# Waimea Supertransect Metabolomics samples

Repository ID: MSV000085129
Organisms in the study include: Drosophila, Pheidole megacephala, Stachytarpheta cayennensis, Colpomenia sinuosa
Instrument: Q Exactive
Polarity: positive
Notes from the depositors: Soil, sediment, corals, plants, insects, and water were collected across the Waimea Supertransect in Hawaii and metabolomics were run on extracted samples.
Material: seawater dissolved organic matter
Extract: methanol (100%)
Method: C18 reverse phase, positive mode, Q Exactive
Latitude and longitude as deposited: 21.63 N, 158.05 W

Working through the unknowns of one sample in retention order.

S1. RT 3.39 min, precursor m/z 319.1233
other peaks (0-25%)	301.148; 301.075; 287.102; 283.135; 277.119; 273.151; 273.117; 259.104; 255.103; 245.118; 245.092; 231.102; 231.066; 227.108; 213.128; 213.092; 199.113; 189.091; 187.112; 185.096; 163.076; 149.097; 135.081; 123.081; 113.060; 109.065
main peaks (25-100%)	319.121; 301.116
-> Precursor loses C2H4O2 to 259.104. Fragments with one fitting formula: 149.097 C10H13O+, 113.060 C6H9O2+, 109.065 C7H9O+. No formula scored well. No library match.

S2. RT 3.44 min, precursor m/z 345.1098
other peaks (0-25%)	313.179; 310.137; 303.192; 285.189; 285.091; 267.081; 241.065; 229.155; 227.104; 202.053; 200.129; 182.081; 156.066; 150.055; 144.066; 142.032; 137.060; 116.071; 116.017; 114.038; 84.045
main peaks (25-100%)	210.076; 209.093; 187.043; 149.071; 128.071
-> Precursor loses C2H4O2 to 285.091. Fragments with one fitting formula: 144.066 C6H10NO3+, 84.045 C4H6NO+. Ranked ion formulas (unconfirmed): C14H21N2O6S+ 0.22. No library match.

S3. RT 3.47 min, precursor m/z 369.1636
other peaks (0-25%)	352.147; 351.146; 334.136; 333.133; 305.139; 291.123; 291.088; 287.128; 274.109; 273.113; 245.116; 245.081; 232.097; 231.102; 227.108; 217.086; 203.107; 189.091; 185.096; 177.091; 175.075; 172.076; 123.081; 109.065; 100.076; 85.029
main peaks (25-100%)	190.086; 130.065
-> Fragments with one fitting formula: 130.065 C9H8N+, 100.076 C5H10NO+, 85.029 C4H5O2+. Possible markers: 130.065 (indole methylene). No formula scored well. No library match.

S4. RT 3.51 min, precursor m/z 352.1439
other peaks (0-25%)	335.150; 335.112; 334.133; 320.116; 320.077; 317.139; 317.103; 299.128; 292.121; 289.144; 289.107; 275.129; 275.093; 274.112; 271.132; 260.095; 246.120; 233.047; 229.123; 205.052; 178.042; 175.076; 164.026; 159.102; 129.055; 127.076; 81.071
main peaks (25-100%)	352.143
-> Fragments with one fitting formula: 81.071 C6H9+. No formula scored well. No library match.

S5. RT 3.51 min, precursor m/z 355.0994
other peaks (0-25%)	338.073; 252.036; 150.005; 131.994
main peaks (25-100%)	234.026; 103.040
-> Precursor loses NH3 to 338.073. Ranked ion formulas (unconfirmed): C12H23N2O6S2+ 0.74. Top candidate: [M+H]+ of C12H22N2O6S2. Assuming C12H23N2O6S2+: assigned ions: 338.073 C12H20NO6S2+, 252.036 C8H14NO4S2+, 234.026 C8H12NO3S2+, 103.040 C4H7O3+. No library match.

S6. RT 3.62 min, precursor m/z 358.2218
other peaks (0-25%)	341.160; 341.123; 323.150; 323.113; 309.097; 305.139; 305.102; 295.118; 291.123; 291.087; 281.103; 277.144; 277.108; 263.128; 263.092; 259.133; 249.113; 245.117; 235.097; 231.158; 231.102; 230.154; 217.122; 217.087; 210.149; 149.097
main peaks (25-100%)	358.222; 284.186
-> Ranked ion formulas (unconfirmed): C18H32NO6+ 0.18. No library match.

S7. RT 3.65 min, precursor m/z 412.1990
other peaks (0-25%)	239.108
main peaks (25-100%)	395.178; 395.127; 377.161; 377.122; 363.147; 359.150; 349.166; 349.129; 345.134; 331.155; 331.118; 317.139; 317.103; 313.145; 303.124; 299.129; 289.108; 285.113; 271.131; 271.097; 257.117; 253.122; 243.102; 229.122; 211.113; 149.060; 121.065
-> Likely formula C20H26O8 ([M+NH4]+, ion C20H30NO8+). A better scan would help confirm this.
Annotated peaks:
121.065 C8H9O+
149.060 C9H9O2+
211.113 C15H15O+
229.122 C15H17O2+ loss of C5H13NO6
253.122 C17H17O2+ loss of C3H13NO6
285.113 C17H17O4+ loss of C3H13NO4
299.129 C18H19O4+ loss of C2H11NO4
303.124 C17H19O5+ loss of C3H11NO3
313.145 C19H21O4+ loss of CH9NO4
317.103 C17H17O6+ loss of C3H13NO2
317.139 C18H21O5+ loss of C2H9NO3
331.118 C18H19O6+ loss of C2H11NO2
331.155 C19H23O5+ loss of CH7NO3
345.134 C19H21O6+ loss of CH9NO2
349.129 C18H21O7+ loss of C2H9NO
349.166 C19H25O6+ loss of CH5NO2
359.150 C20H23O6+ loss of 2 H2O + NH3
363.147 C19H23O7+ loss of CH7NO
377.161 C20H25O7+ loss of H2O + NH3

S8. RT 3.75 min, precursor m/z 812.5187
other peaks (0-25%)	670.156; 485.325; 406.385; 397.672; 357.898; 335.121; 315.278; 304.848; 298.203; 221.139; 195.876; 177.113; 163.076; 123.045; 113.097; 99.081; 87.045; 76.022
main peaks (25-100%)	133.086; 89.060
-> Likely formula C36H74O18 ([M+NH4]+, ion C36H78NO18+). Class: Organooxygen compounds.
Structure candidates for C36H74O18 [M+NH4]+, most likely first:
CCC(COCCOCCOCCOCCOCCO)(COCCOCCOCCOCCOCCO)COCCOCCOCCOCCOCCO, p=0.30
CCC(COCCOCCOCCOCCO)(COCCOCCOCCOCCO)COCCOCCOCCOCCOCCOCCOCCO (in silico), p=0.05
CCC(CO)(COCCOCCOCCOCCOCCOCCOCCO)COCCOCCOCCOCCOCCOCCOCCOCCO (in silico), p=0.04
something else, p=0.61
Annotated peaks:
87.045 C4H7O2+
89.060 C4H9O2+
99.081 C6H11O+
113.097 C7H13O+
123.045 C7H7O2+
133.086 C6H13O3+
163.076 C10H11O2+
177.113 C8H17O4+
221.139 C10H21O5+
298.203 C16H28NO4+
335.121 C10H23O12+

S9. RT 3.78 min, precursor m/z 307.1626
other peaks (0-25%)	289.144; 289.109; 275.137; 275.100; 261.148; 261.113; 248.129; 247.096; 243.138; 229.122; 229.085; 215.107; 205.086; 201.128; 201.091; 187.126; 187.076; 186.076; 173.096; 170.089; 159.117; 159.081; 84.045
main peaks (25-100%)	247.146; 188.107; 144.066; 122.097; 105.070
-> Fragments with one fitting formula: 144.066 C6H10NO3+, 122.097 C8H12N+, 105.070 C8H9+, 84.045 C4H6NO+. Possible markers: 84.045 (glutamate or glutamine fragment). No formula scored well. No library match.

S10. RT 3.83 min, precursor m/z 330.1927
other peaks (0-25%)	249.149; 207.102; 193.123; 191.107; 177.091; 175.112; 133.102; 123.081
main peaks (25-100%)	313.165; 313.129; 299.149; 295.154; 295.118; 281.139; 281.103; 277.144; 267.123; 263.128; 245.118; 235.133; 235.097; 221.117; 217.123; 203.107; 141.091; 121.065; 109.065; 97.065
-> Ranked ion formulas (unconfirmed): C16H28NO6+ 0.52. Top candidate: [M+NH4]+ of C16H24O6. Assuming C16H28NO6+: main product ions: 313.165 C16H25O6+, 299.149 C15H23O6+, 295.154 C16H23O5+, 281.139 C15H21O5+, 277.144 C16H21O4+, 267.123 C14H19O5+, 263.128 C15H19O4+, 249.149 C15H21O3+, 245.118 C15H17O3+, 235.133 C14H19O3+, 235.097 C13H15O4+, 221.117 C13H17O3+, 217.123 C14H17O2+, 203.107 C13H15O2+, 193.123 C12H17O2+, 177.091 C11H13O2+, 175.112 C12H15O+, 141.091 C8H13O2+, 133.102 C10H13+, 123.081 C8H11O+, 121.065 C8H9O+, 109.065 C7H9O+, 97.065 C6H9O+. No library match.

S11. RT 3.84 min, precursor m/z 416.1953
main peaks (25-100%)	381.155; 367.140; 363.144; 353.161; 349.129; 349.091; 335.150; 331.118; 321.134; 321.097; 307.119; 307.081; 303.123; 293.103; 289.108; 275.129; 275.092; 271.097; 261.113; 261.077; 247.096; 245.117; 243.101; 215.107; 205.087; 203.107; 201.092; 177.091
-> Probably not a sample metabolite as such: calcium adduct ion, CaC16H35NO7Na+. A better scan would help confirm this.

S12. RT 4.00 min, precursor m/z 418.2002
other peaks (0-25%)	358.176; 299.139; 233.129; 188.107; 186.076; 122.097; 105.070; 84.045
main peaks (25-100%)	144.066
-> Fragments with one fitting formula: 144.066 C6H10NO3+, 122.097 C8H12N+, 105.070 C8H9+, 84.045 C4H6NO+. Possible markers: 84.045 (glutamate or glutamine fragment). Ranked ion formulas (unconfirmed): C18H32N3O6S+ 0.12. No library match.

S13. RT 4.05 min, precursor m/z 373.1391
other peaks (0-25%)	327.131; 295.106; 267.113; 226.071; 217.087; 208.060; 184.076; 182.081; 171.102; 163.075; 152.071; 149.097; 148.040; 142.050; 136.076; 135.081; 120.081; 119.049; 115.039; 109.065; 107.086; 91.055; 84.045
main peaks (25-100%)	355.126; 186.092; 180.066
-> Likely formula C19H20N2O6 ([M+H]+, ion C19H21N2O6+).
Annotated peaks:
84.045 C4H6NO+
91.055 C7H7+
107.086 C8H11+
109.065 C7H9O+
115.039 C5H7O3+
119.049 C8H7O+
120.081 C8H10N+
135.081 C9H11O+
136.076 C8H10NO+
142.050 C6H8NO3+
148.040 C8H6NO2+
149.097 C10H13O+
152.071 C8H10NO2+
163.075 C10H11O2+
171.102 C9H15O3+
180.066 C9H10NO3+ loss of C10H11NO3
182.081 C9H12NO3+ loss of C10H9NO3
184.076 C12H10NO+ loss of C7H11NO5
186.092 C12H12NO+ loss of C7H9NO5
208.060 C10H10NO4+ loss of C9H11NO2
217.087 C13H13O3+ loss of C6H8N2O3
267.113 C16H15N2O2+ loss of C3H6O4

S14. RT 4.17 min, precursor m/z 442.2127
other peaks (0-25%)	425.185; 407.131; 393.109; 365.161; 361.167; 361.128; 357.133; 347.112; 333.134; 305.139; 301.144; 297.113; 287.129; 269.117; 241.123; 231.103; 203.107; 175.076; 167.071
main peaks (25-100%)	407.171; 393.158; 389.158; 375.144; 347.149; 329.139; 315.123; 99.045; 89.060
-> Fragments with one fitting formula: 99.045 C5H7O2+, 89.060 C4H9O2+. Possible markers: 89.060 (polyethylene glycol unit). No formula scored well. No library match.

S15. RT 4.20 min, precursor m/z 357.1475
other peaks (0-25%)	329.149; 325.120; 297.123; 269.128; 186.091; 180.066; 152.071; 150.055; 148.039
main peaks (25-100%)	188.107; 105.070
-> Fragments with one fitting formula: 105.070 C8H9+. Ranked ion formulas (unconfirmed): C16H25N2O5S+ 0.09. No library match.
